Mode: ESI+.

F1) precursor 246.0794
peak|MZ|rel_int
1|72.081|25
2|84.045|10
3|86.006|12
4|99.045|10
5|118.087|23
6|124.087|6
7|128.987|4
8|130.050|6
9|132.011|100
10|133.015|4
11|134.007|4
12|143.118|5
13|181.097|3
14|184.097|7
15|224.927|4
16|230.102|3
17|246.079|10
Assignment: Formula candidates: C10H16NO4S+, score 0.78. Top candidate: [M+H]+ of C10H15NO4S. Assuming C10H16NO4S+: main product ions: 184.097 C9H14NO3+, 132.011 C4H6NO2S+, 130.050 C5H8NO3+, 118.087 C5H12NO2+, 99.045 C5H7O2+, 86.006 C3H4NS+, 84.045 C4H6NO+, 72.081 C4H10N+. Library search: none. Retention 29 s.

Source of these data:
Species: Homo sapiens
Acquired on: Q Exactive
Study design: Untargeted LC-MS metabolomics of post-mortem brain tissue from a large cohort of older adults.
Run details: material: brain tissue
Study: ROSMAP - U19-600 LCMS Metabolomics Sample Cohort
